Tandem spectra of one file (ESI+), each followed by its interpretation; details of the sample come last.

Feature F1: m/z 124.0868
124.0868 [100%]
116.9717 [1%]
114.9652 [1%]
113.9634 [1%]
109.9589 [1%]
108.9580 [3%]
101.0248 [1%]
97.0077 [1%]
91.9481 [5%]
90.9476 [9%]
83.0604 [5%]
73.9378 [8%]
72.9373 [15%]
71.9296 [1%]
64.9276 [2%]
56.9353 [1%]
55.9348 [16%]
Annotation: Likely inorganic or metal-containing ion. (p = 0.80). Elutes at 11.9 min.

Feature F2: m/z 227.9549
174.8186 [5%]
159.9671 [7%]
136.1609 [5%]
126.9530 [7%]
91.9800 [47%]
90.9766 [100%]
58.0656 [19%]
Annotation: Likely inorganic or metal-containing ion. This scan alone may not settle the call. (p = 0.78). Elutes at 11.9 min.

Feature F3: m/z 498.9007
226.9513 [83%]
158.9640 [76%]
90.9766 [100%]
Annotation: Likely salt cluster ion: C7H3O10F6Na6+. (p = 0.96). Elutes at 11.9 min.

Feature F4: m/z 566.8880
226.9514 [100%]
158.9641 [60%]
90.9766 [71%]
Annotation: Likely inorganic or metal-containing ion. (p = 0.80). Elutes at 11.9 min.

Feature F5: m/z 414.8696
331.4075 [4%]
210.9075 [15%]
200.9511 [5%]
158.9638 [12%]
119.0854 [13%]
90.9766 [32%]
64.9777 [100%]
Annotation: Likely inorganic or metal-containing ion. (p = 0.80). Elutes at 12.0 min.

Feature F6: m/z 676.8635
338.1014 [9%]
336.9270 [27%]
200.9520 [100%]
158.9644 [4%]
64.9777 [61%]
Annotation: Likely inorganic or metal-containing ion. (p = 0.80). Elutes at 11.9 min.

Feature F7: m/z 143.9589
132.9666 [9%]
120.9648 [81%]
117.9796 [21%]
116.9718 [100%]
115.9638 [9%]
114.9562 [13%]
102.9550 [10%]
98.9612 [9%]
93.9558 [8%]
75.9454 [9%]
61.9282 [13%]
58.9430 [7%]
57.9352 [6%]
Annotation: Likely inorganic or metal-containing ion. (p = 0.80). Elutes at 11.9 min.

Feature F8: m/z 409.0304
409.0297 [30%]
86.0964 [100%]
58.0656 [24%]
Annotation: Small ions: 86.0964 C5H12N+, 58.0656 C3H8N+. Commonly read as 86.0964 (leucine or isoleucine immonium), though other structures fit. No confident formula. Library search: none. Elutes at 11.9 min.

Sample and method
Source given for the study: environmental samples
Instrument: Q Exactive
Study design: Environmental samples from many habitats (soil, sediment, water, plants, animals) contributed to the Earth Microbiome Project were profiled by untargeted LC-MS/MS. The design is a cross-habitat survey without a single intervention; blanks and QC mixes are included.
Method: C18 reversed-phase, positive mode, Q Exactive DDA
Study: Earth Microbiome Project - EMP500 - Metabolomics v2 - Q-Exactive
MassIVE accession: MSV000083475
